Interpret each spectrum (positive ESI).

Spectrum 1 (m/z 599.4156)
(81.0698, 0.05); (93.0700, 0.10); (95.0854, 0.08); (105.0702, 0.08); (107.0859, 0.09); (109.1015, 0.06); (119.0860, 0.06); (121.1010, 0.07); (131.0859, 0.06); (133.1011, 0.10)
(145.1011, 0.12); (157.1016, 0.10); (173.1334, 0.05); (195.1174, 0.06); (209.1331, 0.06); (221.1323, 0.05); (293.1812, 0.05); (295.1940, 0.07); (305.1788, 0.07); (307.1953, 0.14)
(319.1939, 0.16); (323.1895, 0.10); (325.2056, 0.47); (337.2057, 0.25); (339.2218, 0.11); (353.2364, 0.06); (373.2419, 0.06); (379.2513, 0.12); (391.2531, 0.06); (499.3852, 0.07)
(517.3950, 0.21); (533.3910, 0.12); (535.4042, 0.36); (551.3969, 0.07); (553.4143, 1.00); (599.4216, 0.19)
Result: Small ions: 145.1011 C11H13+, 133.1011 C10H13+, 93.0700 C7H9+. Formula: undetermined. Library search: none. tR 339 s.

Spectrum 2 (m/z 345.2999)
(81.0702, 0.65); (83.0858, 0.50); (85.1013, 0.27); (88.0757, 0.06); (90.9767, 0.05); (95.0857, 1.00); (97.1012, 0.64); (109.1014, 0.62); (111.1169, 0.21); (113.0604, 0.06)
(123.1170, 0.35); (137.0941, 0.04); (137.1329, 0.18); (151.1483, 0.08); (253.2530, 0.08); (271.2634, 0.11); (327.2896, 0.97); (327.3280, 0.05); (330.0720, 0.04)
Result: Neutral losses: H2O to 327.2896. Assigned ions: 327.2896 C20H39O3+, 97.1012 C7H13+, 95.0857 C7H11+, 81.0702 C6H9+. C20H41O4+; most likely C20H40O4 as [M+H]+. No structure assigned. (p = 0.99). tR 332 s.

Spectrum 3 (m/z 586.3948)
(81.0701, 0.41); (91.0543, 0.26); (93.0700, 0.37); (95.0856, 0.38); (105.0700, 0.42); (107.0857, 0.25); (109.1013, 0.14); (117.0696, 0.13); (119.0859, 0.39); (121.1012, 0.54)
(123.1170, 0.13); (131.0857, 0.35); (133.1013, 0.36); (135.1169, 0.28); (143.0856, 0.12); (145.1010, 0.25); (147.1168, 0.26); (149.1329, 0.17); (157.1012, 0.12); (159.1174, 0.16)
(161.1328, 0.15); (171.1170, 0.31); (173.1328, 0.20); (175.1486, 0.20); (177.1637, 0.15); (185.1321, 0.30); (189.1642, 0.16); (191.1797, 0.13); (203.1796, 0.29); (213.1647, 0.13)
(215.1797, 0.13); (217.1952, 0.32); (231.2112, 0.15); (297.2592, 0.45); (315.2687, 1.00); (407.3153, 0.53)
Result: Ranked ion formulas (unconfirmed): C31H56NO9+ (score 0.73, explains 100%). Assuming C31H56NO9+: main product ions: 407.3153 C25H43O4+, 315.2687 C22H35O+, 297.2592 C22H33+, 119.0859 C9H11+, 105.0700 C8H9+, 81.0701 C6H9+. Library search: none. tR 333 s.

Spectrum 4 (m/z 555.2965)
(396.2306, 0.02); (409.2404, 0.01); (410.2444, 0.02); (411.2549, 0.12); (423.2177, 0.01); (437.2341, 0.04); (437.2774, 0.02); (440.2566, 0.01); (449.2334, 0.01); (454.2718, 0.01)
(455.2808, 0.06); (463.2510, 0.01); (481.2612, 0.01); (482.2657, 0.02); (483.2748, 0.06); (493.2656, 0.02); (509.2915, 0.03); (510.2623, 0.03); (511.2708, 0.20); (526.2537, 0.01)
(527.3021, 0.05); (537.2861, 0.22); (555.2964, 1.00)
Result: Neutral losses: H2O to 537.2861, CO to 527.3021, CH2O2 to 509.2915. Formula: undetermined. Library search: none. tR 338 s.

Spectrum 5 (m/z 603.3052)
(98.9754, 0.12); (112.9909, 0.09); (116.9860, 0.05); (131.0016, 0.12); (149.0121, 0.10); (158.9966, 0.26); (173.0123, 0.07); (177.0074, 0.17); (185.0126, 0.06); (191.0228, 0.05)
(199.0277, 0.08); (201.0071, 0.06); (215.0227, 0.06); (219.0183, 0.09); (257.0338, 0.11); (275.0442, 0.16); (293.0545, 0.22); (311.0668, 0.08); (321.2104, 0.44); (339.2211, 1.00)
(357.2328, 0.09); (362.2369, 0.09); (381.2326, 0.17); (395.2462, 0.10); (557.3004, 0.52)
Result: Neutral losses: CH2O2 to 557.3004. Ranked ion formulas (unconfirmed): C26H53O11P2+ (score 0.10, explains 96%). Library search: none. tR 327 s.

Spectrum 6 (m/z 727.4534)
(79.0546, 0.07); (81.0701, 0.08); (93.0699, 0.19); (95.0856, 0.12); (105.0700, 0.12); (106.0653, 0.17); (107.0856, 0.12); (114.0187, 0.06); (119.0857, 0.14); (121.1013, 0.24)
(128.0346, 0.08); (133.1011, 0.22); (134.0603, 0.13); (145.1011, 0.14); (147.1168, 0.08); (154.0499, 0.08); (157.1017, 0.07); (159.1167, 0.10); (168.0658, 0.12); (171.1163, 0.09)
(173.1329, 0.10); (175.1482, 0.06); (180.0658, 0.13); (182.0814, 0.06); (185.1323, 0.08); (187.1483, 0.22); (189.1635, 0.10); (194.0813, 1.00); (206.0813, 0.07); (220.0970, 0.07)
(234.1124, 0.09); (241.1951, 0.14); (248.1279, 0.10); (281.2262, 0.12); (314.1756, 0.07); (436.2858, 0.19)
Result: Small ions: 133.1011 C10H13+, 106.0653 C7H8N+, 93.0699 C7H9+. Ranked ion formulas (unconfirmed): C41H63N2O9+ (score 0.14, explains 100%). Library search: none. tR 337 s.

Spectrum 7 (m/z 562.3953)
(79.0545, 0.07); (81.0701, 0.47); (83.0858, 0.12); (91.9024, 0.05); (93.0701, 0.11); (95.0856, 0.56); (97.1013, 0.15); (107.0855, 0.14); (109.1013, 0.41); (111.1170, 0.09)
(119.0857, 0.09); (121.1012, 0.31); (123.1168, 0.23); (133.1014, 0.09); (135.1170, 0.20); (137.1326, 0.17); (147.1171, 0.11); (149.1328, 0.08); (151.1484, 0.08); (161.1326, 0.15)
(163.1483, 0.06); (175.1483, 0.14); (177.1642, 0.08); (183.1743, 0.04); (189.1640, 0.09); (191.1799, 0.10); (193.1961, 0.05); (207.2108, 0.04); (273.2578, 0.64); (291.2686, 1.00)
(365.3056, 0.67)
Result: Small ions: 109.1013 C8H13+, 95.0856 C7H11+, 81.0701 C6H9+. Ranked ion formulas (unconfirmed): C29H56NO9+ (score 0.76, explains 100%). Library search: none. tR 341 s.

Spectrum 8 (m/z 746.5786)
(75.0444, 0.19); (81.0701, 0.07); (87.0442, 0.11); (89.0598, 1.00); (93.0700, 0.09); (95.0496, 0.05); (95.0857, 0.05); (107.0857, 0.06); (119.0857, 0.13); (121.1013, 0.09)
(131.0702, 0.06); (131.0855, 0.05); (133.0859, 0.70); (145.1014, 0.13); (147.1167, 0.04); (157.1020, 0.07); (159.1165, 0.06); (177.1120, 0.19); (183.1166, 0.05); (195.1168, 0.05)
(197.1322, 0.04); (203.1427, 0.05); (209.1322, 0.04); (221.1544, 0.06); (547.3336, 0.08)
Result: Small ions: 145.1014 C11H13+, 89.0598 C4H9O2+, 75.0444 C3H7O2+. Ranked ion formulas (unconfirmed): C41H80NO10+ (score 0.84, explains 100%). The first would be C41H79NO10 as [M+H]+. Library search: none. tR 355 s.

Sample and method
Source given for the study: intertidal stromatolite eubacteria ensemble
Acquired on: Q Exactive
Preparation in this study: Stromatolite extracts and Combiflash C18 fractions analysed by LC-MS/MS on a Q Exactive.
Setting: intertidal pool
Dataset: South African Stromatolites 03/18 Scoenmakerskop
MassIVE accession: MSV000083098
